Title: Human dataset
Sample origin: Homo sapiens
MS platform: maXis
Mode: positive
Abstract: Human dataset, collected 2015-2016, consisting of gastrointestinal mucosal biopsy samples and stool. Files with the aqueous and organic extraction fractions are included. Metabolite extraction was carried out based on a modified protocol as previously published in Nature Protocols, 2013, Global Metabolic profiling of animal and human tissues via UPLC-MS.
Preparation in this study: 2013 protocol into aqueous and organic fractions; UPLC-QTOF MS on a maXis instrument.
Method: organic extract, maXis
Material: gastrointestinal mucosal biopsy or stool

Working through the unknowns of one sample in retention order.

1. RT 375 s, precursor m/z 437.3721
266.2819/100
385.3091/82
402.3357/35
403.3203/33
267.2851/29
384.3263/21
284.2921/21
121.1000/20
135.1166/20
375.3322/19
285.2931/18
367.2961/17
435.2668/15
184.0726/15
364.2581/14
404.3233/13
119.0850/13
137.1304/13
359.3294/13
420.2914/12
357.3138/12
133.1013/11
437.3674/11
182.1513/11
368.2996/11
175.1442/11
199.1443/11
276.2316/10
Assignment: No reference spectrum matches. Formula candidates: C26H49N2O3+, score 0.33. Mass differences fit H2O + NH3 to 402.3357. By mass alone: 135.1166 C10H15+, 133.1013 C10H13+, 121.1000 C9H13+, 119.0850 C9H11+.

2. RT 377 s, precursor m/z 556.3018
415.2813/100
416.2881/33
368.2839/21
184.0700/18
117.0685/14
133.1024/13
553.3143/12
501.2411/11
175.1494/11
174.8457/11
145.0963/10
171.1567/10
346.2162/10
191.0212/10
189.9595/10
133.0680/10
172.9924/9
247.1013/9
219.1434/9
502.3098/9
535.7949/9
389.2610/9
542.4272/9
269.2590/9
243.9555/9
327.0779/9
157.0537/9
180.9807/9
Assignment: Tentative composition C28H47NO8P+. Likely class: Glycerophospholipids. (p = 0.83)

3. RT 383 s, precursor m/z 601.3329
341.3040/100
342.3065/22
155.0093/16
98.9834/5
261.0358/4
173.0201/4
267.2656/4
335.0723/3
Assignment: A weak lead: LPI 18:0, C27H53O12P, [M+H]+. (p = 0.65)

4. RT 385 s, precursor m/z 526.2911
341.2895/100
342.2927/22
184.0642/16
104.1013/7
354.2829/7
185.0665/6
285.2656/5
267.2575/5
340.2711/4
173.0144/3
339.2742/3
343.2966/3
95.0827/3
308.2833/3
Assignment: A weak lead: LPE 22:6, C27H44NO7P, [M+H]+. This scan alone may not settle the call. (p = 0.51)

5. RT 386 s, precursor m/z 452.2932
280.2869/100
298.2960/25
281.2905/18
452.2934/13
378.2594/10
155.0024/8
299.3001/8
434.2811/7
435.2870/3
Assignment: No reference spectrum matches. Formula candidates: C24H42N3O3S+, score 0.13.

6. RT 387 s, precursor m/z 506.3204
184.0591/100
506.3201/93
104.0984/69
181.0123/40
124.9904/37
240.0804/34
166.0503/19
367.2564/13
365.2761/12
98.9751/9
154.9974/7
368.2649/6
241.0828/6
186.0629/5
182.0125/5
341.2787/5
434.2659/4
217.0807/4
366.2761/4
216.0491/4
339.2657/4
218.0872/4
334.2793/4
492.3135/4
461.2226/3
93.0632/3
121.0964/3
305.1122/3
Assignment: Tentative composition C25H49NO7P+. This scan alone may not settle the call.

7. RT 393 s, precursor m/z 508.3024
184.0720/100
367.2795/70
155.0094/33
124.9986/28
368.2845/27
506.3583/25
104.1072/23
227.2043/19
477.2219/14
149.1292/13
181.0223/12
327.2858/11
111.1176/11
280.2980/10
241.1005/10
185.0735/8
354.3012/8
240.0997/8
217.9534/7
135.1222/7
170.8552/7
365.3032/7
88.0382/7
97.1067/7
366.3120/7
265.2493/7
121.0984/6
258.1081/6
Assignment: Tentative composition C24H47NO8P+. Likely class: Glycerophospholipids. (p = 0.76)

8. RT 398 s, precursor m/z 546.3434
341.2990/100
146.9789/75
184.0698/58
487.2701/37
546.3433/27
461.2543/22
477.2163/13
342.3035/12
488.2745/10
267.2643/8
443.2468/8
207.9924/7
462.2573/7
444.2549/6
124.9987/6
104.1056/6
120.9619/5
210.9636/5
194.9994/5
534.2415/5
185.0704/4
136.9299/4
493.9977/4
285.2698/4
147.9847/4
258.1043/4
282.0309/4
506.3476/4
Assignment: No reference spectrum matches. No formula scored well. Mass differences fit C3H9N to 487.2701. By mass alone: 104.1056 C5H14NO+.

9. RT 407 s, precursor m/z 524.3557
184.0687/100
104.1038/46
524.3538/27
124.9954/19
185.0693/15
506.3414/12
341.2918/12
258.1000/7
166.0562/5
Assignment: Tentative composition C27H51NNaO7+. Another ion of the same compound would help confirm this. (p = 0.64)

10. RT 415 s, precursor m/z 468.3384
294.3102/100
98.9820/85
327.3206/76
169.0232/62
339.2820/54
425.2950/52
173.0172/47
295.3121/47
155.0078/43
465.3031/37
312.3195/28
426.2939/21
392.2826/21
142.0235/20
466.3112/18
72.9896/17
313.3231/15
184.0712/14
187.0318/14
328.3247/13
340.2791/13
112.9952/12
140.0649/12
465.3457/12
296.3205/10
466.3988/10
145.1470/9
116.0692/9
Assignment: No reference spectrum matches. No formula scored well. Mass differences fit C2H8NO4P to 327.3206. By mass alone: 116.0692 C5H10NO2+.

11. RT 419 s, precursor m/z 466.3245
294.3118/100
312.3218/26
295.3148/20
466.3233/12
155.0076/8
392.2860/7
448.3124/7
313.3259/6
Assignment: Probably LPE O-18:1, C23H48NO6P, as [M+H]+. This scan alone may not settle the call. (p = 0.80)

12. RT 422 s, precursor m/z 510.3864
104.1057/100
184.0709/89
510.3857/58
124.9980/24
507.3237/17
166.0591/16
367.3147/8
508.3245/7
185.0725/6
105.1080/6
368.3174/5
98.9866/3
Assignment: A weak lead: LPC O-18:0, C26H56NO6P, [M+H]+. (p = 0.64)

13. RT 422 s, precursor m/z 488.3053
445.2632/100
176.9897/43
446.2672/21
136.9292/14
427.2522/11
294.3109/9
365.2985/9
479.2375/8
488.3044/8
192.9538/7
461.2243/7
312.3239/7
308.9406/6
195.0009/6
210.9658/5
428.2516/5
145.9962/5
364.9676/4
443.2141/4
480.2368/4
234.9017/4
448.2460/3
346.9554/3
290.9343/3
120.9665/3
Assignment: A weak lead: LPE O-18:1, C23H48NO6P, [M+Na]+. This scan alone may not settle the call. (p = 0.55)

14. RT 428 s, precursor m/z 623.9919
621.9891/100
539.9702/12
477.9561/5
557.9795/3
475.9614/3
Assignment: Reads as inorganic or metal-containing ion. (p = 0.80)

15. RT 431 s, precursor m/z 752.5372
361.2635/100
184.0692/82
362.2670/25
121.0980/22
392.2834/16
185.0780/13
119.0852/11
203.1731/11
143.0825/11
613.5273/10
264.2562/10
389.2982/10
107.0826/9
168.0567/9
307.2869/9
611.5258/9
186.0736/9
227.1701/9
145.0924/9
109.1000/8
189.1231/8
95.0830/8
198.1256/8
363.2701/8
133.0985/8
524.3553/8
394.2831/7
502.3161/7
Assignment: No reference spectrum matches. No formula scored well. By mass alone: 119.0852 C9H11+, 109.1000 C8H13+.

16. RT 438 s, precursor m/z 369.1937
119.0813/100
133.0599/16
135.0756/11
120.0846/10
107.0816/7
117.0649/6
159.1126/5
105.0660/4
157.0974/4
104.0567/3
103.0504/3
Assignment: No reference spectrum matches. Formula candidates: C17H29N4O3S+, score 0.09. By mass alone: 117.0649 C4H9N2O2+.

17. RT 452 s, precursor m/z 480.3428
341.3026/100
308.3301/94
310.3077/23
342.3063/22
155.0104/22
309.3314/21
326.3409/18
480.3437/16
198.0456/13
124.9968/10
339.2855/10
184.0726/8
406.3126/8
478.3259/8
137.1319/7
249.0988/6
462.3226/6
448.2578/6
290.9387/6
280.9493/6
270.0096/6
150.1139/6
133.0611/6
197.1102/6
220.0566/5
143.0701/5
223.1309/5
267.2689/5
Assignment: A weak lead: LPE O-19:1, C24H50NO6P, [M+H]+. (p = 0.75)

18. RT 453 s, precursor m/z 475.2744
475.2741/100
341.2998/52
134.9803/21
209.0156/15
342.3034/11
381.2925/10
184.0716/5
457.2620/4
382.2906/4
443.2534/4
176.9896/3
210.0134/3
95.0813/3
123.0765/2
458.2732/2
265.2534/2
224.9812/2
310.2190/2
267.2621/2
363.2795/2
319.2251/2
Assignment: Tentative composition C22H45NaO7P+. This scan alone may not settle the call.

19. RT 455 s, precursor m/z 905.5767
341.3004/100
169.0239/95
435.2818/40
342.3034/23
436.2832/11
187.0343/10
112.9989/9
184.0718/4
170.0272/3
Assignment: Ion formula C44H91O14P2+; adduct and structure open.
